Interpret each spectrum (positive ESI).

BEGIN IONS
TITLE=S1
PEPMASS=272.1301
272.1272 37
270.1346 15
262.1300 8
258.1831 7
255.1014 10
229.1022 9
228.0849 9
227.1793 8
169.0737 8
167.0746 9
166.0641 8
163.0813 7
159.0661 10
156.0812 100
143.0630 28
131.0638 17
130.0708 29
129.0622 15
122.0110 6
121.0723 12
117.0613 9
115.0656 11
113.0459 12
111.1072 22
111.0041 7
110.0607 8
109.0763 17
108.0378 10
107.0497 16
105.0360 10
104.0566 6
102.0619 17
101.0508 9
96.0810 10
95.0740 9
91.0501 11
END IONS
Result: Neutral losses: NH3 to 255.1014. Tentative composition C16H18NO3+. RT = 7.3 min

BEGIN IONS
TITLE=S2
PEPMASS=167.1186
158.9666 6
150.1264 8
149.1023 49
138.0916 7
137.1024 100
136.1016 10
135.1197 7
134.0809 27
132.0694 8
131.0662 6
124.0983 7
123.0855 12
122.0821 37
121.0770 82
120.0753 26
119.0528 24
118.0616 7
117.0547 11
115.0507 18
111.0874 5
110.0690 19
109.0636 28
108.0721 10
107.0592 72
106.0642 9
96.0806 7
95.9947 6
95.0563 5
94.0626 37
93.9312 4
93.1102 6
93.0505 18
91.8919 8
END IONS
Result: Neutral losses: C2H6O to 121.0770. Tentative composition C9H15N2O+. A better scan would help confirm this. Some main peaks are unassigned, so the spectrum may be mixed. RT = 7.4 min

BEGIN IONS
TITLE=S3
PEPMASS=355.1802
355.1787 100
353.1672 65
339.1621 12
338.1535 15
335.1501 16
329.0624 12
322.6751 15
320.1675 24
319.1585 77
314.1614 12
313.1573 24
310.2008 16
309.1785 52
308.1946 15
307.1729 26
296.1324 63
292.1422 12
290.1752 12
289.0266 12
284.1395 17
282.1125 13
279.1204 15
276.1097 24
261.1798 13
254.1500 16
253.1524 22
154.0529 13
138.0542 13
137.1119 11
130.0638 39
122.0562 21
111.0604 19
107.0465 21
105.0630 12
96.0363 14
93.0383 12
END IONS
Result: Neutral losses: NH3 to 338.1535, 2 H2O to 319.1585, CH4S to 307.1729. No formula scored well. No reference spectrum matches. RT = 7.4 min

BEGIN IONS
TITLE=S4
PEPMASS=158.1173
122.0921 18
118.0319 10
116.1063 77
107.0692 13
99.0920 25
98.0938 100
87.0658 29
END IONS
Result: Neutral losses: C2H2O to 116.1063. C8H16NO2+; most likely C8H15NO2 as [M+H]+. No structure assigned. Some main peaks are unassigned, so the spectrum may be mixed. RT = 7.6 min

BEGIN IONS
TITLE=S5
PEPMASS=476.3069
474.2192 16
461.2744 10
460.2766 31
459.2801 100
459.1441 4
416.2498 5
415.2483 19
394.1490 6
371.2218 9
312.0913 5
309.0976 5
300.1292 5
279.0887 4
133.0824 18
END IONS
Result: Neutral losses: NH3 to 459.2801. No formula scored well. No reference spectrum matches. RT = 7.6 min

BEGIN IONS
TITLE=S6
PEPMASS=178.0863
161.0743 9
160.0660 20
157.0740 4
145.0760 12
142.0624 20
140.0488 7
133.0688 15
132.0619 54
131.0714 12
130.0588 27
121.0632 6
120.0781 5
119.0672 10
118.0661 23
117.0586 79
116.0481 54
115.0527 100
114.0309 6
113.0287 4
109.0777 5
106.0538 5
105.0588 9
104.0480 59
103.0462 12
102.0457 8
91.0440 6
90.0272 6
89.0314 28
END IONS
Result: C10H12NO2+; most likely C10H11NO2 as [M+H]+. No structure assigned. A better scan would help confirm this. Estimated probability 0.88. RT = 7.6 min

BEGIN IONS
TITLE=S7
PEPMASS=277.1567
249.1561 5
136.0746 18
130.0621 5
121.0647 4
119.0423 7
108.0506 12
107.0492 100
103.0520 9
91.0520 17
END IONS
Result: Fragment formulas: 136.0746 C8H10NO+, 107.0492 C7H7O+, 91.0520 C7H7+. Likely Cyclo(Tyr-Leu), CC(C)CC1NC(=O)C(Cc2ccc(O)cc2)NC1=O or a close isomer (C15H20N2O3, [M+H]+). Likely class: Carboxylic acids and derivatives. Estimated probability 0.76. RT = 7.7 min.
Chance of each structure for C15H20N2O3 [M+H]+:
Cyclo(Tyr-Leu), CC(C)CC1NC(=O)C(Cc2ccc(O)cc2)NC1=O 0.27
CCC(C)C1NC(=O)C(Cc2ccc(O)cc2)NC1=O 0.14
not listed 0.59

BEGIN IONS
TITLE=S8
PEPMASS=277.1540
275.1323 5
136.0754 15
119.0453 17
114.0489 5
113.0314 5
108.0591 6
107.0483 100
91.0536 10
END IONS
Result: [M+H]+ of C15H20N2O3; a weak lead is Cyclo(Tyr-Leu), CC(C)CC1NC(=O)C(Cc2ccc(O)cc2)NC1=O or something close to it. Likely class: Carboxylic acids and derivatives. A better scan would help confirm this. Estimated probability 0.53. RT = 7.8 min.
Chance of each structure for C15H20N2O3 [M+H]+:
Cyclo(Tyr-Leu), CC(C)CC1NC(=O)C(Cc2ccc(O)cc2)NC1=O 0.53
CCC(C)C1NC(=O)C(Cc2ccc(O)cc2)NC1=O 0.12
not listed 0.35

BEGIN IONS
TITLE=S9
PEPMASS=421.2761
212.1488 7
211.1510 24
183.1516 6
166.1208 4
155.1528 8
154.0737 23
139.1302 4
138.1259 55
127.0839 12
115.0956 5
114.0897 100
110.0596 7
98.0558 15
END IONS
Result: Assigned ions: 166.1208 C10H16NO+, 155.1528 C9H19N2+, 138.1259 C9H16N+, 114.0897 C6H12NO+, 110.0596 C6H8NO+. Tentative composition C22H37N4O4+. Estimated probability 0.65. RT = 7.8 min.
Chance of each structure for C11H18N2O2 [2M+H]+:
Cyclo(proline-leucine), CC(C)CC1NC(=O)C2CCCN2C1=O 0.30
not listed 0.70

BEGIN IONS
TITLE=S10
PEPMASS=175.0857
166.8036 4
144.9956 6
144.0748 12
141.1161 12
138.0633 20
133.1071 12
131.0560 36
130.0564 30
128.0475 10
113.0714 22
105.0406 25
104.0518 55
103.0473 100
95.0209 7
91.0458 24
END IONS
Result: Tentative composition C10H11N2O+. A better scan would help confirm this. Some main peaks are unassigned, so the spectrum may be mixed. RT = 7.9 min

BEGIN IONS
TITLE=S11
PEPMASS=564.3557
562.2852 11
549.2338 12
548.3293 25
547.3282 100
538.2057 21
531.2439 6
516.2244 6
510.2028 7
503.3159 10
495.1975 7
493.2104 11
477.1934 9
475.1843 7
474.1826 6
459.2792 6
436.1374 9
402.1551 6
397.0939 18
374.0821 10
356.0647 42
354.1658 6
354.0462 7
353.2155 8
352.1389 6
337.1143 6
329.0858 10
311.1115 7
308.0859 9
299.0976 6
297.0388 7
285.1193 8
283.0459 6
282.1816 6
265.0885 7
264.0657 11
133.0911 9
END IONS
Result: Neutral losses: NH3 to 547.3282. Tentative composition C24H54NO13+. A better scan would help confirm this. RT = 8.3 min

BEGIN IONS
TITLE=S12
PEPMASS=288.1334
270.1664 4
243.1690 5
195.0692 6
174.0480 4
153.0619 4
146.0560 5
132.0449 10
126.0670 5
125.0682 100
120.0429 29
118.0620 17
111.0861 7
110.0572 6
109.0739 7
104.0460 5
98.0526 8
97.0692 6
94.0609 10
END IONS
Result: Tentative composition C15H18N3O3+. Some main peaks are unassigned, so the spectrum may be mixed. RT = 8.4 min

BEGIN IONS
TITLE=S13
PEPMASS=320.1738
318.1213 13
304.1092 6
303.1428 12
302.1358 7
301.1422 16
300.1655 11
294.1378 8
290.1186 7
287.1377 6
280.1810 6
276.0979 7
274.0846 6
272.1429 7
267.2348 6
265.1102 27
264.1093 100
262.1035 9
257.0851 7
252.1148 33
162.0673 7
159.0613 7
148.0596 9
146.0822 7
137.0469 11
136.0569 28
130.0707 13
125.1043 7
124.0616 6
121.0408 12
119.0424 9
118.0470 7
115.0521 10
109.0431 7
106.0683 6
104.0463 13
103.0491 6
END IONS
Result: Neutral losses: HF to 300.1655, C4H8 to 264.1093. No formula scored well. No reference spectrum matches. RT = 8.5 min

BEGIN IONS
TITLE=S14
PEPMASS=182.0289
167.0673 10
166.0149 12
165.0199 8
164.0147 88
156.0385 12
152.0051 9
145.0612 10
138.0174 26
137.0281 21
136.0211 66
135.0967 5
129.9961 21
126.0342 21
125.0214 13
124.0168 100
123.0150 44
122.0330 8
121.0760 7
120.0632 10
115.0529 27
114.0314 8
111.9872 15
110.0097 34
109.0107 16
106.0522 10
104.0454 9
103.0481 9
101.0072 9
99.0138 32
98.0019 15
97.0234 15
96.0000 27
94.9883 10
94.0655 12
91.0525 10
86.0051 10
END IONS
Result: Neutral losses: CH2O2 to 136.0211. Small ions: 103.0481 C3H7N2O2+, 94.0655 C6H8N+. No formula scored well. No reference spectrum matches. RT = 8.6 min

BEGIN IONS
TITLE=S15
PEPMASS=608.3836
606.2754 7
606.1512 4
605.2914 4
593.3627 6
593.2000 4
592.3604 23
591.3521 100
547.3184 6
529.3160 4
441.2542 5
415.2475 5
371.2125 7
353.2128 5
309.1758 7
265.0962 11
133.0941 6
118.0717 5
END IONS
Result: Neutral losses: NH3 to 591.3521. [M+NH4]+ of C26H54O14; best candidate, uncertain: HO-PEG13-OH, OCCOCCOCCOCCOCCOCCOCCOCCOCCOCCOCCOCCOCCO. A better scan would help confirm this. Estimated probability 0.70. RT = 8.6 min.
Chance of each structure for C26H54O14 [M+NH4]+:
HO-PEG13-OH, OCCOCCOCCOCCOCCOCCOCCOCCOCCOCCOCCOCCOCCO 0.70
not listed 0.30

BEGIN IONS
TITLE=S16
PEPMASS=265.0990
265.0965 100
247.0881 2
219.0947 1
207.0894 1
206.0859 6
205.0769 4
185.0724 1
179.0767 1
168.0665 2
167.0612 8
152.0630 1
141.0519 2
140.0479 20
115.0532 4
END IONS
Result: Neutral losses: C2H4O2 to 205.0769. C16H13N2O2+; most likely C16H12N2O2 as [M+H]+. No structure assigned. Estimated probability 0.73. RT = 8.6 min.
Chance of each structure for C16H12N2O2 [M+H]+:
Perlolyrine, OCc1ccc(-c2nccc3c2[nH]c2ccccc23)o1 0.23
OCc1ccc(-c2nccc3[nH]c4ccccc4c23)o1 0.07
not listed 0.70

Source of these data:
Organism: Bacillus velezensis
Mass spectrometer: micrOTOF-Q II
Study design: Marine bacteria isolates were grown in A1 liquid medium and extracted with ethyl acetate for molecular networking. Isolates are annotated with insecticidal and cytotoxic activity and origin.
Material: bacterial culture extract
Extract: ethyl acetate
Medium: A1 liquid medium
Insecticidal activity class: C
Method: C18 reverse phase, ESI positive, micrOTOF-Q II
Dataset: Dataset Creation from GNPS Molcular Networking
Tags: Marine, Bacteria
